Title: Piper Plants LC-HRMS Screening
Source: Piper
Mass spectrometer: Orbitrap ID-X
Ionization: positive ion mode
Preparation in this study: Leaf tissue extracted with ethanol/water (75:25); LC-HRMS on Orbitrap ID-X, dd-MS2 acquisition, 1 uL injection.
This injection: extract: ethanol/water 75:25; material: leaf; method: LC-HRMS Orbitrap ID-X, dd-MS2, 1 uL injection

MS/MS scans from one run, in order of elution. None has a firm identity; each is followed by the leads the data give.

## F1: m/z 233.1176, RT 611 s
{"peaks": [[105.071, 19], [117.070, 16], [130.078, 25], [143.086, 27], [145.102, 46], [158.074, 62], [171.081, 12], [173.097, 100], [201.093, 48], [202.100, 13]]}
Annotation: Composition C14H17O3+; not identified further. A better scan would help confirm this.

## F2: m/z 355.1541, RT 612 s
{"peaks": [[117.070, 21, "C9H9+"], [135.044, 100, "C8H7O2+"], [147.081, 38, "C10H11O+"], [149.023, 21, "C8H5O3+"], [149.060, 41, "C9H9O2+"], [151.075, 27, "C9H11O2+"], [161.060, 24, "C10H9O2+"], [163.076, 18, "C10H11O2+"], [165.055, 45, "C9H9O3+"], [173.060, 23, "C11H9O2+"]]}
Annotation: Ion C21H23O5+, likely [M+H]+ of C21H22O5; structure open. (p = 0.84).
Candidates for C21H22O5 [M+H]+, with the chance of each: Futoquinol, C=CCC1=CC(OC)(C(C)=Cc2ccc3c(c2)OCO3)C(OC)=CC1=O, p=0.06; isofutoquinol A, C=CCC12C(=O)C=C(OC)C3(OC)C1C3(C)C2c1ccc2c(c1)OCO2, p=0.06; CC1C(Cc2ccc3c(c2)OCO3)OC(c2ccc3c(c2)OCO3)C1C, p=0.03; not listed, p=0.85

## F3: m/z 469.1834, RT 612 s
{"peaks": [[121.065, 20, "C8H9O+"], [149.060, 35, "C9H9O2+"], [177.055, 87, "C10H9O3+"], [183.065, 23, "C9H11O4+"], [203.068, 9, "C10H12NaO3+"], [209.081, 100, "C11H13O4+"], [338.113, 10], [353.100, 35, "C18H18NaO6+"], [363.120, 11, "C20H20NaO5+"], [368.124, 22, "C19H21NaO6+•"]]}
Annotation: Ion C24H30NaO8+, likely [M+Na]+ of C24H30O8; structure open. (p = 0.78).
Candidates for C24H30O8 [M+Na]+, with the chance of each: COc1ccc(C(OC(C)=O)C(C)Oc2c(OC)cc(CC=CO)cc2OC)cc1OC, p=0.04; C=CCc1c(O)cc(OC)c(OC(C)C(OC(C)=O)c2ccc(OC)c(OC)c2)c1OC (in silico), p=0.04; C=CCc1cc(OC)c(OC(C)C(OC(C)=O)c2ccc(OC)c(OC)c2)c(OC)c1O (in silico), p=0.03; COc1ccc(C(OC(C)=O)C(C)Oc2c(OC)cc(CC3CO3)cc2OC)cc1OC (in silico), p=0.03; not listed, p=0.86

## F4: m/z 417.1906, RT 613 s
{"peaks": [[121.065, 54, "C8H9O+"], [149.060, 82, "C9H9O2+"], [177.055, 100, "C10H9O3+"], [180.078, 55, "C10H12O3+•"], [181.086, 79, "C10H13O3+"], [183.066, 86, "C9H11O4+"], [193.086, 47, "C11H13O3+"], [195.102, 85, "C11H15O3+"], [209.081, 84, "C11H13O4+"], [209.118, 73, "C12H17O3+"]]}
Annotation: Ion C23H29O7+, likely [M+H]+ of C23H28O7; structure open. (p = 0.82)

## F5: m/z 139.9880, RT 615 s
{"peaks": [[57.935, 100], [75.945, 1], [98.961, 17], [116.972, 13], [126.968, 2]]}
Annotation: Likely inorganic or metal-containing ion. (p = 0.80)

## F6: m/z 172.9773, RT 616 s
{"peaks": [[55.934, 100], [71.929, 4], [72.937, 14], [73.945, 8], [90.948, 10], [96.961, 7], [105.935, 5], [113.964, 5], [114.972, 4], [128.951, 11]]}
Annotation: Likely inorganic or metal-containing ion. (p = 0.80)

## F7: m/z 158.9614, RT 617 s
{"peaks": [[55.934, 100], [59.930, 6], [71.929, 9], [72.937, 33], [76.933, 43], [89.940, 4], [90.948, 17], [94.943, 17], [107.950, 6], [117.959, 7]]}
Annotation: Likely inorganic or metal-containing ion. (p = 0.80)

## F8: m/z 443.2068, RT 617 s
{"peaks": [[195.065, 100, "C10H11O4+"], [255.102, 11, "C16H15O3+"], [305.117, 14], [320.141, 13, "C21H20O3+•"], [321.111, 10], [323.128, 12, "C20H19O4+"], [328.130, 24, "C19H20O5+•"], [337.142, 11, "C21H21O4+"], [338.151, 14, "C21H22O4+•"], [351.159, 10, "C22H23O4+ loss of C3H8O3"]]}
Annotation: Tentative composition C25H31O7+. (p = 0.82)

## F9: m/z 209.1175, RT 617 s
{"peaks": [[91.054, 94, "C7H7+"], [95.049, 16, "C6H7O+"], [109.028, 28, "C6H5O2+"], [119.049, 95, "C8H7O+ loss of C4H10O2"], [123.044, 23, "C7H7O2+ loss of C5H10O"], [147.044, 66, "C9H7O2+ loss of C3H10O"], [155.034, 100], [163.039, 19], [170.058, 41], [196.073, 15]]}
Annotation: Composition C12H17O3+; not identified further. (p = 0.98).
Candidates for C12H16O3 [M+H]+, with the chance of each: Elemicin, C=CCc1cc(OC)c(OC)c(OC)c1, p=0.33; Isoelemicin, CC=Cc1cc(OC)c(OC)c(OC)c1, p=0.17; gamma-Asarone, C=CCc1cc(OC)c(OC)cc1OC, p=0.14; not listed, p=0.36

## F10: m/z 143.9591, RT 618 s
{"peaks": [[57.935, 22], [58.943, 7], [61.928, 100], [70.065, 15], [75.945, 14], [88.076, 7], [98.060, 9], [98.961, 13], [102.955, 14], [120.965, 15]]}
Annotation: Likely inorganic or metal-containing ion. (p = 0.80)

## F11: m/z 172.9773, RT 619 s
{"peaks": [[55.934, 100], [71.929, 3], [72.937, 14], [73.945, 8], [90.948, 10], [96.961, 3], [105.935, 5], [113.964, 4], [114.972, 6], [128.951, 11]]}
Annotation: Likely inorganic or metal-containing ion. (p = 0.80)

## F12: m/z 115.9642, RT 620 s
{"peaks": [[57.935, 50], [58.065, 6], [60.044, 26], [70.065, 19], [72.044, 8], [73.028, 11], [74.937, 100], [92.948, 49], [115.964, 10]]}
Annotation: Likely nickel adduct ion: NiC2H4NO+. (p = 0.86)

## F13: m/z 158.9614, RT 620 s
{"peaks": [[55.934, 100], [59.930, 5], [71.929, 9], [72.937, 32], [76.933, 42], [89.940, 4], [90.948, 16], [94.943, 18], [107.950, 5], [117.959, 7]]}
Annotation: Likely inorganic or metal-containing ion. (p = 0.80)

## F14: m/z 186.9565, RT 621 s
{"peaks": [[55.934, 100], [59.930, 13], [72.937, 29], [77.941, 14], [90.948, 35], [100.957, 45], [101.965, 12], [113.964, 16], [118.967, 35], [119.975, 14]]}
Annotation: Likely inorganic or metal-containing ion. (p = 0.80)

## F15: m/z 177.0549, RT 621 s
{"peaks": [[53.939, 26], [55.934, 100], [78.046, 25, "C6H6+•"], [89.038, 42, "C7H5+ loss of C3H4O3"], [91.054, 38, "C7H7+ loss of C3H2O3"], [95.049, 34, "C6H7O+ loss of C4H2O2"], [103.054, 67, "C8H7+ loss of C2H2O3"], [105.033, 29, "C7H5O+ loss of C3H4O2"], [106.041, 49, "C7H6O+•"], [117.033, 20, "C8H5O+ loss of C2H4O2"]]}
Annotation: Ion C10H9O3+, likely [M+H]+ of C10H8O3; structure open. (p = 0.75)

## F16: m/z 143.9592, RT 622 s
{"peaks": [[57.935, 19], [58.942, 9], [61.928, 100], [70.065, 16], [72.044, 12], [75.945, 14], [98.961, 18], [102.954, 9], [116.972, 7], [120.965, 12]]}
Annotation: Likely inorganic or metal-containing ion. (p = 0.80)

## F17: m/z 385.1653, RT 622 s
{"peaks": [[95.049, 4], [147.044, 5, "C9H7O2+"], [149.023, 11, "C8H5O3+"], [165.055, 100, "C9H9O3+"], [168.041, 4], [179.034, 14, "C9H7O4+"], [179.071, 9, "C10H11O3+"], [185.060, 5, "C12H9O2+"], [195.065, 11, "C10H11O4+"], [201.091, 7, "C13H13O2+"]]}
Annotation: Tentative composition C22H25O6+. (p = 0.70)

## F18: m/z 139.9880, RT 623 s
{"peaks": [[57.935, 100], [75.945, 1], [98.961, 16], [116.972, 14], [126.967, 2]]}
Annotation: Likely inorganic or metal-containing ion. (p = 0.80)

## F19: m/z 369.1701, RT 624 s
{"peaks": [[151.076, 100, "C9H11O2+"], [161.096, 30, "C11H13O+"], [165.091, 85, "C10H13O2+"], [178.063, 51, "C10H10O3+•"], [181.086, 42, "C10H13O3+"], [189.092, 63, "C12H13O2+"], [193.086, 30, "C11H13O3+"], [201.092, 28, "C13H13O2+"], [269.118, 28, "C17H17O3+"], [279.139, 26]]}
Annotation: Tentative composition C22H25O5+. (p = 0.78)

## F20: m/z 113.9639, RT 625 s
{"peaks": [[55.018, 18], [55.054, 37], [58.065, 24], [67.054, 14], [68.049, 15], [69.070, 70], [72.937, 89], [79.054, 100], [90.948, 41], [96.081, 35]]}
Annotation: Unassigned.

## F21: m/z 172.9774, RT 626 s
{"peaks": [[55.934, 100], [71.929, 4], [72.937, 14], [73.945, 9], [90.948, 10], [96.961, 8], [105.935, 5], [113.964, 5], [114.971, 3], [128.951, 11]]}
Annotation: Likely inorganic or metal-containing ion. (p = 0.80)

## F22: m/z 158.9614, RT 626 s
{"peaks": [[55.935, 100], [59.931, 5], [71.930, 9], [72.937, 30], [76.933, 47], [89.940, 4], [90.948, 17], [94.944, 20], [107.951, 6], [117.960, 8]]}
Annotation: Likely inorganic or metal-containing ion. (p = 0.80)

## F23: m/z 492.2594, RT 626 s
{"peaks": [[107.049, 19, "C7H7O+"], [135.080, 23, "C9H11O+"], [154.063, 46, "C8H10O3+•"], [163.076, 100, "C10H11O2+"], [193.050, 20, "C10H9O4+"], [195.102, 77, "C11H15O3+"], [254.094, 18, "C16H14O3+•"], [296.105, 26], [313.108, 31], [314.116, 69]]}
Annotation: Tentative composition C26H38NO8+. (p = 0.83)

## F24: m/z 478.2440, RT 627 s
{"peaks": [[153.055, 22, "C8H9O3+"], [181.086, 60, "C10H13O3+"], [195.101, 100, "C11H15O3+"], [208.073, 19, "C11H12O4+•"], [211.097, 21, "C11H15O4+"], [213.112, 45, "C11H17O4+"], [263.164, 24, "C16H23O3+"], [311.164, 18, "C20H23O3+"], [343.190, 18, "C21H27O4+"], [371.185, 31, "C22H27O5+"]]}
Annotation: Tentative composition C25H36NO8+. (p = 0.59)

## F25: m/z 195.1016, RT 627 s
{"peaks": [[65.038, 32, "C5H5+"], [79.054, 27, "C6H7+"], [91.054, 18, "C7H7+"], [95.049, 20, "C6H7O+"], [103.054, 68, "C8H7+ loss of C3H8O3"], [105.070, 34, "C8H9+ loss of C3H6O3"], [107.049, 47, "C7H7O+ loss of C4H8O2"], [111.044, 19, "C6H7O2+ loss of C5H8O"], [139.039, 68, "C7H7O3+ loss of C4H8"], [154.063, 100, "C8H10O3+•"]]}
Annotation: Composition C11H15O3+; not identified further. Possibly formed in the source. (p = 1.00)

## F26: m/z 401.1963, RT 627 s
{"peaks": [[158.073, 45, "C11H10O+•"], [165.091, 47, "C10H13O2+"], [173.096, 54, "C12H13O+"], [181.086, 99, "C10H13O3+"], [208.074, 59, "C11H12O4+•"], [219.102, 100, "C13H15O3+"], [278.131, 51], [285.113, 56], [294.126, 46], [313.108, 53]]}
Annotation: Ion C23H29O6+, likely [M+H]+ of C23H28O6; structure open. (p = 0.84)

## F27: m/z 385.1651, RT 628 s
{"peaks": [[135.081, 23, "C9H11O+"], [139.076, 26, "C8H11O2+"], [163.076, 33, "C10H11O2+"], [165.055, 97, "C9H9O3+"], [167.071, 100, "C9H11O3+"], [173.096, 48, "C12H13O+"], [179.071, 63, "C10H11O3+"], [181.086, 52, "C10H13O3+"], [201.091, 45, "C13H13O2+"], [203.070, 30, "C12H11O3+"]]}
Annotation: Ion C22H25O6+, likely [M+H]+ of C22H24O6; structure open. (p = 0.80).
Candidates for C22H26O7 [M+H-H2O]+, with the chance of each: COc1cc(C2OC(c3cc(OC)c4c(c3)OCO4)C(C)C2C)cc(OC)c1O, p=0.15; beilschminol A, rel-, COc1cc(C2OC(c3cc(OC)c4c(c3)OCO4)C(C)C2C)cc(O)c1OC, p=0.09; not listed, p=0.76

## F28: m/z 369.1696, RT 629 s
{"peaks": [[73.065, 31, "C4H9O+"], [233.082, 43, "C13H13O4+"], [247.112, 28, "C18H15O+"], [253.086, 24, "C16H13O3+"], [281.082, 33, "C17H13O4+ loss of C5H12O"], [283.097, 32], [296.105, 100], [297.113, 37], [299.092, 37, "C17H15O5+ loss of C5H10"], [322.121, 46, "C20H18O4+•"]]}
Annotation: Tentative composition C22H25O5+. (p = 0.83)

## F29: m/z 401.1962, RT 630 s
{"peaks": [[173.096, 49, "C12H13O+"], [177.055, 42, "C10H9O3+"], [181.050, 44, "C9H9O4+"], [181.086, 100, "C10H13O3+"], [189.091, 46, "C12H13O2+"], [208.074, 56, "C11H12O4+•"], [219.102, 90, "C13H15O3+"], [278.131, 45], [285.113, 49], [313.108, 56]]}
Annotation: Ion C23H29O6+, likely [M+H]+ of C23H28O6; structure open. (p = 0.81)

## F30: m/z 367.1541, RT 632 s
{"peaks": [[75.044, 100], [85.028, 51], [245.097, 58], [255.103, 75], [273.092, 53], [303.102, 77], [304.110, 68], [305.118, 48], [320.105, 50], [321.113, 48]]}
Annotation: Ion C22H23O5+, likely [M+H]+ of C22H22O5; structure open.

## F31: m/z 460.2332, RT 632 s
{"peaks": [[165.055, 24, "C9H9O3+"], [179.071, 44, "C10H11O3+"], [203.070, 35, "C12H11O3+"], [211.097, 100, "C11H15O4+"], [279.066, 29], [283.096, 35, "C17H15O4+"], [293.117, 26], [311.092, 92], [312.099, 33, "C18H16O5+•"], [343.118, 58, "C19H19O6+"]]}
Annotation: Tentative composition C25H34NO7+. (p = 0.83)

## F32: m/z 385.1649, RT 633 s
{"peaks": [[165.055, 100, "C9H9O3+"], [173.097, 47, "C12H13O+"], [179.070, 42, "C10H11O3+"], [201.091, 33, "C13H13O2+"], [203.070, 48, "C12H11O3+"], [235.112, 36, "C17H15O+"], [253.086, 32, "C16H13O3+"], [263.107, 50, "C18H15O2+"], [269.081, 31, "C16H13O4+"], [283.098, 35]]}
Annotation: Tentative composition C22H25O6+. (p = 0.81)

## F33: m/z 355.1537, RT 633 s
{"peaks": [[135.044, 81, "C8H7O2+"], [161.096, 100, "C11H13O+"], [173.060, 47, "C11H9O2+"], [183.081, 40, "C13H11O+"], [205.102, 60, "C16H13+"], [233.097, 88, "C17H13O+"], [239.071, 36, "C15H11O3+"], [253.087, 43, "C16H13O3+"], [263.107, 44, "C18H15O2+ loss of C3H8O3"], [282.090, 45]]}
Annotation: Ion C21H23O5+, likely [M+H]+ of C21H22O5; structure open. (p = 0.82).
Candidates for C21H22O5 [M+H]+, with the chance of each: Futoquinol, C=CCC1=CC(OC)(C(C)=Cc2ccc3c(c2)OCO3)C(OC)=CC1=O, p=0.33; isofutoquinol A, C=CCC12C(=O)C=C(OC)C3(OC)C1C3(C)C2c1ccc2c(c1)OCO2, p=0.21; not listed, p=0.46

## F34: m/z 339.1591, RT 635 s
{"peaks": [[91.054, 39, "C7H7+"], [119.049, 50, "C8H7O+"], [135.044, 42, "C8H7O2+"], [151.076, 36, "C9H11O2+"], [233.097, 33, "C17H13O+"], [263.107, 51, "C18H15O2+ loss of C3H8O2"], [269.118, 100, "C17H17O3+ loss of C4H6O"], [278.130, 39, "C19H18O2+•"], [279.102, 36, "C18H15O3+ loss of C3H8O"], [285.113, 81]]}
Annotation: Tentative composition C21H23O4+. (p = 0.83).
Candidates for C21H22O4 [M+H]+, with the chance of each: Orientanol B, COc1cc2c(cc1CC=C(C)C)C1Oc3cc(O)ccc3C1CO2, p=0.10; not listed, p=0.90
